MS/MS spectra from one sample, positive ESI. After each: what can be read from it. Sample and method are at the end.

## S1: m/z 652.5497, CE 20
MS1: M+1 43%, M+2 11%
379.2827	999 <C23H39O4+>
355.2796	803
575.5043	353 <C37H67O4+ (C2H7NO2 lost)>
380.2888	259
109.1008	149 <C8H13+>
576.5147	102 <C37H68O4+•>
356.2798	98 <C20H38NO4+>
263.2362	93 <C18H31O+>
380.2697	91
576.4930	77
356.2981	76
245.2252	70 <C18H29+>
239.2416	57
175.1512	46
Result: Best ion formula, uncertain: C39H74NO6+. Retention 340 s.

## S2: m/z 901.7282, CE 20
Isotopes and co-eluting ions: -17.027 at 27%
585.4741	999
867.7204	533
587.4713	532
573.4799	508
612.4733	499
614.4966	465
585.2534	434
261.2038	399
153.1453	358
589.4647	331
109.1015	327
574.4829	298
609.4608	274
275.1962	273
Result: Best ion formula, uncertain: C55H98NO8+. What was isolated is the M+1 isotope of that ion. Estimated probability 0.81. Retention 337 s.

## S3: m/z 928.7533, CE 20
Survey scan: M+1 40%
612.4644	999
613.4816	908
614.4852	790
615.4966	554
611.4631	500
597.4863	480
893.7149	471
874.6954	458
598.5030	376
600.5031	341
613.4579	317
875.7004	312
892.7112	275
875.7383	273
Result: Best ion formula, uncertain: C57H100NO8+. What was isolated is the M+2 isotope of that ion. Estimated probability 0.89. Retention 341 s.

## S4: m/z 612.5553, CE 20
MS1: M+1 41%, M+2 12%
313.2690	999
339.2899	809 <C21H39O3+>
577.5208	709 <C37H69O4+ (H2O + NH3 lost)>
314.2700	455
578.5135	237 <C36H68NO4+ (CH6O lost)>
340.2916	235
239.2385	87 <C16H31O+>
135.1131	75
578.5416	69
123.1153	60
313.2381	46 <C18H33O4+>
579.5367	41
135.1216	38
239.2247	33
Result: The ion is C37H74NO5+. Likely class: Glycerolipids. Estimated probability 1.00. Retention 337 s.

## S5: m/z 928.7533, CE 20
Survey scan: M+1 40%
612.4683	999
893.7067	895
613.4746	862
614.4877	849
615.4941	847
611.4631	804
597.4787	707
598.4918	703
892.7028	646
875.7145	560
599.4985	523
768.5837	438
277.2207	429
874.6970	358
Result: The ion is C57H100NO8+. What was isolated is the M+2 isotope of that ion. Estimated probability 0.93. Retention 340 s.

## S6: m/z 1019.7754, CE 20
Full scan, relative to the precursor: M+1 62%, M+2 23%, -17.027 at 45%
306.2795	999 <C20H36NO+>
599.5023	964
600.5052	407
307.2826	239
601.5117	81
308.2936	54 <C20H38NO+>
1002.7487	44 <C59H105NO9P+ (NH3 lost)>
1003.7549	34
597.4811	27
Result: Ion C59H108N2O9P+, likely [M+NH4]+ of C59H104NO9P; structure open. Estimated probability 0.95. Retention 340 s.
Chance of each structure for C59H104NO9P [M+NH4]+: CCCCCC=CCC=CCCCCCCCC(=O)NCCOP(=O)(O)OCC(COC(=O)CCCCCCCC=CCC=CCCCCC)OC(=O)CCCCCCCC=CCC=CCCCCC, p=0.30; CCCC=CCC=CCCCCCCCC(=O)OCC(COP(=O)(O)OCCNC(=O)CCCCCCCC=CCC=CCCCCC)OC(=O)CCCCCCCCCC=CCC=CCCCCC, p=0.03; CCCCCC=CCC=CCC=CCCCCCCC(=O)OCC(COP(=O)(O)OCCNC(=O)CCCCCCCC=CCC=CCCCCC)OC(=O)CCCCC=CCCCCCCCCC, p=0.03; none of these, p=0.64

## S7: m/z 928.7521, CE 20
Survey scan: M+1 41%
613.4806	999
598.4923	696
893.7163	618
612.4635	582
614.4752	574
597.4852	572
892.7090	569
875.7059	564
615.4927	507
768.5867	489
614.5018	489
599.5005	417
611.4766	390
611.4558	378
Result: The ion is C57H100NO8+. What was isolated is the M+2 isotope of that ion. Estimated probability 0.93. Retention 338 s.

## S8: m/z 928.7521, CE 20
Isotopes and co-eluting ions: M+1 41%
613.4872	999 <C39H65O5+>
614.4863	907 <C39H66O5+•>
597.4893	849 <C39H65O4+>
612.4669	809 <C38H62NO5+>
611.4602	806
598.4890	737
892.7070	618
615.4993	513 <C39H67O5+>
768.5798	442
875.7060	431 <C57H95O6+ (2 H2O + NH3 lost)>
599.4928	401 <C38H65NO4+•>
277.2194	327
893.7368	327
874.7042	293 <C57H94O6+•>
Result: Best ion formula, uncertain: C57H102NO8+. This scan alone may not settle the call. Estimated probability 0.89. Retention 338 s.

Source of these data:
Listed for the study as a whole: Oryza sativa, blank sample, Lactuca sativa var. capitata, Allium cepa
Mass spectrometer: Waters Xevo G2 Q-Tof
Run details: cultivar: Tsurunoko; organism: Glycine max; tissue: seed
Title: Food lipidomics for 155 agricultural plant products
